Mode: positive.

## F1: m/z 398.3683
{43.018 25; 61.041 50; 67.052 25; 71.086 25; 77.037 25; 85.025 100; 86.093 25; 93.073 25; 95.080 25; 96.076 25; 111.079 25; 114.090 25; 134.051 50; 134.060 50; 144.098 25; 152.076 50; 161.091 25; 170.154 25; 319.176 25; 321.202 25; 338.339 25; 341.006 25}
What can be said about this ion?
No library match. No confident formula. By mass alone: 161.091 C6H13N2O3+, 71.086 C5H11+, 43.018 C2H3O+. The spectrum may be mixed. Retention time: 1.6 min.

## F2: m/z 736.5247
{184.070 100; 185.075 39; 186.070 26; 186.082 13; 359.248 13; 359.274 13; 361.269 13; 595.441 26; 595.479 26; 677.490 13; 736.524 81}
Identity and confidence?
Best ion formula, uncertain: C42H75NO7P+. The spectrum may be mixed. Retention time: 1.9 min.

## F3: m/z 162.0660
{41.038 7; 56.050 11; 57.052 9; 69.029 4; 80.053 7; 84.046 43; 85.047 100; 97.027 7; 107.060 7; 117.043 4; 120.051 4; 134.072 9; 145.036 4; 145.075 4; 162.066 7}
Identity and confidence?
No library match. No confident formula. By mass alone: 84.046 C4H6NO+, 56.050 C3H6N+, 41.038 C3H5+. Possible markers: 84.046 (glutamate or glutamine fragment). The spectrum may be mixed. Retention time: 1.7 min.

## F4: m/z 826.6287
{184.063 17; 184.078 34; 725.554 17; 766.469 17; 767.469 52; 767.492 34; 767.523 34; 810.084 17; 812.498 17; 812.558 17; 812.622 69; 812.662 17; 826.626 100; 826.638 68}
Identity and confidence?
Best ion formula, uncertain: C47H89NO8P+. Retention time: 1.8 min.

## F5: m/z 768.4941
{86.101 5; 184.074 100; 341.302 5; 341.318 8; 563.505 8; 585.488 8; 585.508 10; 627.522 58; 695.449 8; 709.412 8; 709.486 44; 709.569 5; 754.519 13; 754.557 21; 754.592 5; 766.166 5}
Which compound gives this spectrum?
Best ion formula, uncertain: C40H76KNO8P+. This ion alone may not settle the call. The spectrum may be mixed. Retention time: 2.1 min.

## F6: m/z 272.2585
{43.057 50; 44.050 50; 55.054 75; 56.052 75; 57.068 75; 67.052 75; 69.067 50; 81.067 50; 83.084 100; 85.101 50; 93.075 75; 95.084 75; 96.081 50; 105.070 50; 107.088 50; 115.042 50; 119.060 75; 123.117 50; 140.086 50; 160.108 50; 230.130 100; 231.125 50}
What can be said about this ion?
Composition C16H34NO2+; not identified further. Some main peaks are unassigned, so the spectrum may be mixed. The spectrum may be mixed. Retention time: 1.9 min.

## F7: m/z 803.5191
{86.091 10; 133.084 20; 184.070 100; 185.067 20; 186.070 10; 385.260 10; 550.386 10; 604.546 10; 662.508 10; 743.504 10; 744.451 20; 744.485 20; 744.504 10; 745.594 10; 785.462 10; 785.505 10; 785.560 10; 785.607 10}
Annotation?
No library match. No confident formula. Precursor loses H2O to 785.505, C3H9N to 744.451. Retention time: 2.0 min.

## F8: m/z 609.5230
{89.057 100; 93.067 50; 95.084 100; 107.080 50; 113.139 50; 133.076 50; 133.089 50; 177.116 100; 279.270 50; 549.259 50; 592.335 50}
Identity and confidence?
Best ion formula, uncertain: C41H69O3+. Some main peaks are unassigned, so the spectrum may be mixed. The spectrum may be mixed. Retention time: 1.8 min.

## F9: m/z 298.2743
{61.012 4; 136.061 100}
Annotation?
Best ion formula, uncertain: C18H36NO2+. This ion alone may not settle the call. Some main peaks are unassigned, so the spectrum may be mixed. The spectrum may be mixed. Retention time: 1.8 min.

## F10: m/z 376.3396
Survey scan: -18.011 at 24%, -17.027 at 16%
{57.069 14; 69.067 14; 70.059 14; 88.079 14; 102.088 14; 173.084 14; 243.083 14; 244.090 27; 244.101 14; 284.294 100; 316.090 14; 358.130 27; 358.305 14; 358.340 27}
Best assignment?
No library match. Tentative formulas, best first: C21H46NO4+, score 0.13. By mass alone: 57.069 C4H9+. Retention time: 1.7 min.

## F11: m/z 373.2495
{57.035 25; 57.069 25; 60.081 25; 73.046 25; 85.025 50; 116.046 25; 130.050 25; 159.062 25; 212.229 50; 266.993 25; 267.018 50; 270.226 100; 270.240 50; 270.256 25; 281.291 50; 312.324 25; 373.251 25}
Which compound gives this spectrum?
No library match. No confident formula. By mass alone: 130.050 C5H8NO3+, 60.081 C3H10N+, 57.069 C4H9+, 57.035 C3H5O+. The spectrum may be mixed. Retention time: 2.1 min.

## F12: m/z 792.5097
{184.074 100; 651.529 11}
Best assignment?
Tentatively the lipid PC 36:7;O (C44H74NO9P, [M+H]+). (p = 0.66). Retention time: 1.7 min.

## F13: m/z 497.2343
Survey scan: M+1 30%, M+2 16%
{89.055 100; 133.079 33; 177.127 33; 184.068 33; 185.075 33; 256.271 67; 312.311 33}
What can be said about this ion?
Composition C20H42KO11+; not identified further. This ion alone may not settle the call. Retention time: 1.7 min.

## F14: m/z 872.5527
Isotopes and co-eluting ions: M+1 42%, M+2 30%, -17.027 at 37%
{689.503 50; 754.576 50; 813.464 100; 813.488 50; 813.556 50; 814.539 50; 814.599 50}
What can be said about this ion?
Best ion formula, uncertain: C48H84KNO8P+. This ion alone may not settle the call. (p = 0.67). Retention time: 1.8 min.
Peak formulas, by exact mass: 813.488: C45H75KO8P+ loss of C3H9N

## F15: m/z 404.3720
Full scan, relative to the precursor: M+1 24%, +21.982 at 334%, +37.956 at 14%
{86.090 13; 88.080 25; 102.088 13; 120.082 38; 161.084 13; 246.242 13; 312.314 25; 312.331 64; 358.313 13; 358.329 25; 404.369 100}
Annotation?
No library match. No confident formula. Precursor loses C2H6O to 358.329. By mass alone: 120.082 C8H10N+. Possible markers: 120.082 (phenylalanine immonium). Retention time: 1.6 min.

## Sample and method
Sample origin: Homo sapiens
MS platform: ABI Sciex 6600 TripleTOF
Sample: genotype: wild type; material: Cultured cells; strain: PLC/PRF/5 (PLC) hepatocellular carcinoma cell line; chromatography: HILIC; ACQUITY UPLC BEH Amide (100 x 2.1mm,1.7um)
Title: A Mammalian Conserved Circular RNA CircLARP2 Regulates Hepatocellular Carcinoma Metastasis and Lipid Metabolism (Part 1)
